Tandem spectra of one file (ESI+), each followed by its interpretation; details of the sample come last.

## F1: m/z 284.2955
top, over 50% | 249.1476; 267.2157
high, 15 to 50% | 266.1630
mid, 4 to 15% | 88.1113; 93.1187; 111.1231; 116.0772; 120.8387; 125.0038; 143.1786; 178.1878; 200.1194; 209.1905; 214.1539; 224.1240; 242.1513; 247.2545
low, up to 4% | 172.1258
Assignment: Best ion formula, uncertain: C18H38NO+. Much of the strong signal is not assigned to this ion. Retention 1886 s.

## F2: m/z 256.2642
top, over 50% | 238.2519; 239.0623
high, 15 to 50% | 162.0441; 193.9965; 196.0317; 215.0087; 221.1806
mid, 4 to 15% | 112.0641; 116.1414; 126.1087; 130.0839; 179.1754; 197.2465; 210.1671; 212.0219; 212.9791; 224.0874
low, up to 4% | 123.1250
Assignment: Best ion formula, uncertain: C16H34NO+. This scan alone may not settle the call. Much of the strong signal is not assigned to this ion. Retention 1891 s.

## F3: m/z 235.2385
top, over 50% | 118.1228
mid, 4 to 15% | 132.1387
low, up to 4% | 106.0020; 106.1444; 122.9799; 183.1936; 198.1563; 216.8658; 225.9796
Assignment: Peaks explained: 132.1387 C7H18NO+, 118.1228 C6H16NO+. Best ion formula, uncertain: C12H31N2O2+. Estimated probability 0.68. Retention 1892 s.

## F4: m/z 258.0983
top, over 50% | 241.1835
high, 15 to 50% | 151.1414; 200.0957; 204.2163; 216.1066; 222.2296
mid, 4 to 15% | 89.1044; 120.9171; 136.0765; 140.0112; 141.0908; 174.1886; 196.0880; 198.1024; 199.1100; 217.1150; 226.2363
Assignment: Low-mass fragments fit 141.0908 C8H13O2+, 136.0765 C8H10NO+. Retention 1889 s.

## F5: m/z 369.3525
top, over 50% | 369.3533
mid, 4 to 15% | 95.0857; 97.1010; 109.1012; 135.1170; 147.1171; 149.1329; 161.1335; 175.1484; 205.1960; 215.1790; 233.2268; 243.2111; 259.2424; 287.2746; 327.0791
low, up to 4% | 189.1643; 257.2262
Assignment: Main product ions: 161.1335 C12H17+, 147.1171 C11H15+, 135.1170 C10H15+. Likely Cholesterol, CC(C)CCCC(C)C1CCC2C3CC=C4CC(O)CCC4(C)C3CCC12C or a close isomer (C27H46O, [M+H-H2O]+). Class: Steroids and steroid derivatives. Estimated probability 0.83. Retention 1926 s.
Possible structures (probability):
  Cholesterol, CC(C)CCCC(C)C1CCC2C3CC=C4CC(O)CCC4(C)C3CCC12C as [M+H-H2O]+, p=48%
  5-beta-cholestan-3-beta,6-beta-diol, CC(C)CCCC(C)C1CCC2C3CC(O)C4CC(O)CCC4(C)C3CCC12C as [M+H-2H2O]+, p=9%
  CCCCCCC(C)C1CCC2C3CC=C4CC(O)CCC4(C)C3CCC12C as [M+H-H2O]+, p=6%
  5beta-cholestane-3alpha,7alpha-diol, CC(C)CCCC(C)C1CCC2C3C(O)CC4CC(O)CCC4(C)C3CCC12C as [M+H-2H2O]+, p=5%
  CC(CCC(C)(C)C)C1CCC2C3CC=C4CC(O)CCC4(C)C3CCC12C as [M+H-H2O]+, p=3%
  other, p=29%

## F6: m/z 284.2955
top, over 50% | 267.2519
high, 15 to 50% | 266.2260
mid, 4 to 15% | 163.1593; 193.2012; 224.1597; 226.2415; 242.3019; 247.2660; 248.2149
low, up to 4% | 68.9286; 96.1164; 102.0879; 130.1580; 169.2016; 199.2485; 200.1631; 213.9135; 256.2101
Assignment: Best ion formula, uncertain: C18H38NO+. Much of the strong signal is not assigned to this ion. Retention 1906 s.

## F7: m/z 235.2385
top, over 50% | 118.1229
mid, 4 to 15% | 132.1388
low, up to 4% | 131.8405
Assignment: Assigned ions: 132.1388 C7H18NO+, 118.1229 C6H16NO+. Best ion formula, uncertain: C12H31N2O2+. Estimated probability 0.69. Retention 1935 s.

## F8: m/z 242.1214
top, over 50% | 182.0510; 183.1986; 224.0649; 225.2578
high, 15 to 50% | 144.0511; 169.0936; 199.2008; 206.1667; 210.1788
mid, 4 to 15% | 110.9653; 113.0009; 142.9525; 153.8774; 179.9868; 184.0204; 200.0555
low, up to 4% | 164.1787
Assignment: Best ion formula, uncertain: C12H20NO2S+. This scan alone may not settle the call. Much of the strong signal is not assigned to this ion. Retention 1902 s.

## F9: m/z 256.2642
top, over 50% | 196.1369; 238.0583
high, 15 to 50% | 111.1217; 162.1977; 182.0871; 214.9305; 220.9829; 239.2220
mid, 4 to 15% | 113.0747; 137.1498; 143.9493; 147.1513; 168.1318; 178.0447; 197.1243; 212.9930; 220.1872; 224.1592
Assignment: Best ion formula, uncertain: C16H34NO+. This scan alone may not settle the call. Much of the strong signal is not assigned to this ion. Retention 1912 s.

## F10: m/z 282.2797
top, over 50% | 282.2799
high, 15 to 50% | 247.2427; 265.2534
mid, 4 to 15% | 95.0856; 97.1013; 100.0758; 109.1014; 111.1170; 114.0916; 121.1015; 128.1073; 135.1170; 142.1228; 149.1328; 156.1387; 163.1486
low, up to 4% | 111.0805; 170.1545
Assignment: Assigned ions: 265.2534 C18H33O+, 247.2427 C18H31+. Tentatively the lipid FA 18:1 amide (C18H35NO, [M+H]+). Estimated probability 0.61. Retention 1898 s.

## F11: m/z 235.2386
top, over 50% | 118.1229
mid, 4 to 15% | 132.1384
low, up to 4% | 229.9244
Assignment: Fragments: 132.1384 C7H18NO+, 118.1229 C6H16NO+. Best ion formula, uncertain: C12H31N2O2+. Estimated probability 0.68. Retention 1914 s.

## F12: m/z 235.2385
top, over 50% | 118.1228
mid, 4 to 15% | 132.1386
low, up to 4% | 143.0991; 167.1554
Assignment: Assigned ions: 132.1386 C7H18NO+, 118.1228 C6H16NO+. Best ion formula, uncertain: C12H31N2O2+. Estimated probability 0.63. Retention 1882 s.

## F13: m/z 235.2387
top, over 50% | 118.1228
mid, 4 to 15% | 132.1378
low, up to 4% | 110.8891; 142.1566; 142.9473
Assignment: Peaks explained: 132.1378 C7H18NO+, 118.1228 C6H16NO+. Best ion formula, uncertain: C12H31N2O2+. Estimated probability 0.68. Retention 1924 s.

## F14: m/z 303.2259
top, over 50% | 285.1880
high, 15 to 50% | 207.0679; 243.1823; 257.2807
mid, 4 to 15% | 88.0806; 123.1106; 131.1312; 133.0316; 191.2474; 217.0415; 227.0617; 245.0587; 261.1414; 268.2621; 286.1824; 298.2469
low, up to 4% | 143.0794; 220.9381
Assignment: Best ion formula, uncertain: C13H32N2NaO4+. This ion alone may not settle the call. Much of the strong signal is not assigned to this ion. Retention 1883 s.

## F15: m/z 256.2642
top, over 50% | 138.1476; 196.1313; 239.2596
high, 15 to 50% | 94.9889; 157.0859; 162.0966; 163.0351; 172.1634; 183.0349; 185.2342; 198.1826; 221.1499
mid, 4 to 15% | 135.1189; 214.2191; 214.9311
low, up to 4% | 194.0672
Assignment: Best ion formula, uncertain: C16H34NO+. This scan alone may not settle the call. Much of the strong signal is not assigned to this ion. Retention 1923 s.

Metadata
Organism: Homo sapiens
Instrument: LTQ Orbitrap Velos
Material: cells
Strain: HEK293T-ACE2
Treatment: mock infection
Dataset: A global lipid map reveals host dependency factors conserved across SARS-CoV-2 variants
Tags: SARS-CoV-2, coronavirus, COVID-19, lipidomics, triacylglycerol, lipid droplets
